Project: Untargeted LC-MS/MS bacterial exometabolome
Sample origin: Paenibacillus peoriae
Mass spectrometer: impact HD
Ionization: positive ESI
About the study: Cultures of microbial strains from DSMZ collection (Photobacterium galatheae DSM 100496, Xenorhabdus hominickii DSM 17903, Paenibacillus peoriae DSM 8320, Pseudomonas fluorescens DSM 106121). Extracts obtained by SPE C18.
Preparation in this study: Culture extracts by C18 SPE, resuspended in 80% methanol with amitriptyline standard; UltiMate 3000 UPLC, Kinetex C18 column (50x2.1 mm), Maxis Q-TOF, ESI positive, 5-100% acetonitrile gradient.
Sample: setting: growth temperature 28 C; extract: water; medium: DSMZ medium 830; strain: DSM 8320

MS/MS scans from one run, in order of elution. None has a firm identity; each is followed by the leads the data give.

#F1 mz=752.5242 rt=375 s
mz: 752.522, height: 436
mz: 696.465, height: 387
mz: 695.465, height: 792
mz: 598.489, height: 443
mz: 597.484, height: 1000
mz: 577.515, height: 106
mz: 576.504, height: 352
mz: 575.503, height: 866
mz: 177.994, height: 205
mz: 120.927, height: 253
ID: Best ion formula, uncertain: C40H76NNaO8P+.
Fragment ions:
695.465 C37H69NaO8P+
752.522 C40H76NNaO8P+ precursor

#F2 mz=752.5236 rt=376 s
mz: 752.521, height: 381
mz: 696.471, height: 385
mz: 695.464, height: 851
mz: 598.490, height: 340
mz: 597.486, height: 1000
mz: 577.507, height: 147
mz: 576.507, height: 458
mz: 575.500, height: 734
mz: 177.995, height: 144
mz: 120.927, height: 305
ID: Best ion formula, uncertain: C40H76NNaO8P+.
Fragment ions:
695.464 C37H69NaO8P+
752.521 C40H76NNaO8P+ precursor

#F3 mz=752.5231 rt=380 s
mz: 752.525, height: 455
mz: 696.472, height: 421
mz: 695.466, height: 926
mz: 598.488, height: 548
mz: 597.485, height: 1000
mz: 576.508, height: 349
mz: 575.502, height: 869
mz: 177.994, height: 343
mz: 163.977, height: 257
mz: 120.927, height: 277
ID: Best ion formula, uncertain: C40H76NNaO8P+.
Fragment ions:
695.466 C37H69NaO8P+
752.525 C40H76NNaO8P+ precursor

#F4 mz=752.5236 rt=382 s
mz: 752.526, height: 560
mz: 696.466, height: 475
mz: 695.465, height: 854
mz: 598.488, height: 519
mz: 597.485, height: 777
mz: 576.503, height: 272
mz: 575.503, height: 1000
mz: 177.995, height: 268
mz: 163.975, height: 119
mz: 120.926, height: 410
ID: Best ion formula, uncertain: C40H76NNaO8P+.
Fragment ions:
163.975 C3H3NO5P+
695.465 C37H69NaO8P+
752.526 C40H76NNaO8P+ precursor

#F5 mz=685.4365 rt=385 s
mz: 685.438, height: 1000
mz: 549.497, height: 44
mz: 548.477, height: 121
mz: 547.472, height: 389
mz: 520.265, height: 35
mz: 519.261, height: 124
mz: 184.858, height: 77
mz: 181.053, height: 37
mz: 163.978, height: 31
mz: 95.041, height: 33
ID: Best ion formula, uncertain: C42H63NaO4P+. Another ion of the same compound would help confirm this.

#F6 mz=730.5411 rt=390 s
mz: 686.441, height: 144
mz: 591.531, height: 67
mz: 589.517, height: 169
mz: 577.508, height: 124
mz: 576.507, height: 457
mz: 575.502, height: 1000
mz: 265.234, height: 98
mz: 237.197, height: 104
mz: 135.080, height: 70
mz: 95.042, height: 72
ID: Best ion formula, uncertain: C40H77NO8P+.
Fragment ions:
135.080 C9H11O+
575.502 C37H67O4+
589.517 C38H69O4+

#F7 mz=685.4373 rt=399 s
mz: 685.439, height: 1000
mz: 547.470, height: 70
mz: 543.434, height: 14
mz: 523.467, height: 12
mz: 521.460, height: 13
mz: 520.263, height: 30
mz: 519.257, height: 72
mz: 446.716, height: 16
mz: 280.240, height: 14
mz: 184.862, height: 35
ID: Composition C42H63NaO4P+; not identified further. Another ion of the same compound would help confirm this.

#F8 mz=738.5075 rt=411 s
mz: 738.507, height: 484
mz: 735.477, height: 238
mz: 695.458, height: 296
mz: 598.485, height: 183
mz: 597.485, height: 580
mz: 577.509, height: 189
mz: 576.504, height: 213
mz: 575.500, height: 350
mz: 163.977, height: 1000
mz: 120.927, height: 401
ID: Best ion formula, uncertain: C41H73NO8P+.

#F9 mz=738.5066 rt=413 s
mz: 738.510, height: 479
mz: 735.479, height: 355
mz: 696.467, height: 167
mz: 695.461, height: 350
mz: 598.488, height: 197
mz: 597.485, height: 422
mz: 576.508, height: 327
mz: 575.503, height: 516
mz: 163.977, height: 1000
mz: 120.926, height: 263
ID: Best ion formula, uncertain: C41H73NO8P+.

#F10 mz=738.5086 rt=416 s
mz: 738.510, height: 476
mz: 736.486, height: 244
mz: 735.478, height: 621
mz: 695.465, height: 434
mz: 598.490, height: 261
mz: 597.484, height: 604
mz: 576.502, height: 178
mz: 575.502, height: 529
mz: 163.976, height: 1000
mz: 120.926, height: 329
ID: Best ion formula, uncertain: C41H73NO8P+.

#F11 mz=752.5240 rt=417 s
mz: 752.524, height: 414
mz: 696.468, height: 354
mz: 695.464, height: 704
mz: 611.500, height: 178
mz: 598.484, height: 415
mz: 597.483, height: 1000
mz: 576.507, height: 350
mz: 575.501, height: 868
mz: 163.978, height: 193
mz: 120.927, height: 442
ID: Mass differences fit C2H8NO4P to 611.500. Ranked ion formulas (unconfirmed): C42H75NO8P+, score 0.45. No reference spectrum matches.

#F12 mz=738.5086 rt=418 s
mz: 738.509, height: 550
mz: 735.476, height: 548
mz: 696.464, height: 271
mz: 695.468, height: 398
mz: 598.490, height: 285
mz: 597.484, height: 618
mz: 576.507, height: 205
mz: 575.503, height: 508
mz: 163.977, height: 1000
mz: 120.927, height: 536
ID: Best ion formula, uncertain: C41H73NO8P+.

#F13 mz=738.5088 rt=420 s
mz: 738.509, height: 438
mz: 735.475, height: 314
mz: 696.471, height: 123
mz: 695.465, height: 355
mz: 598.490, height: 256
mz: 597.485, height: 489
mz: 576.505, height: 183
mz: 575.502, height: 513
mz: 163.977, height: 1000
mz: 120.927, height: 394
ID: Best ion formula, uncertain: C41H73NO8P+.

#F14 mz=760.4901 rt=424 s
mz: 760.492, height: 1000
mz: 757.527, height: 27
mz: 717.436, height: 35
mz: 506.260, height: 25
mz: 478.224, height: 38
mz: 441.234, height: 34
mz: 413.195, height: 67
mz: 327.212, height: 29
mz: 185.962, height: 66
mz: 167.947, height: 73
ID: Best ion formula, uncertain: C41H72NNaO8P+.

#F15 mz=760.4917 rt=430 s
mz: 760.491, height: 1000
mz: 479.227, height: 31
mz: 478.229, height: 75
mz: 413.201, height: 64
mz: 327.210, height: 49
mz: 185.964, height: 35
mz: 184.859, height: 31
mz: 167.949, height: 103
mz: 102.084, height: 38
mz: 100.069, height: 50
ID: Best ion formula, uncertain: C41H72NNaO8P+. A better scan would help confirm this.
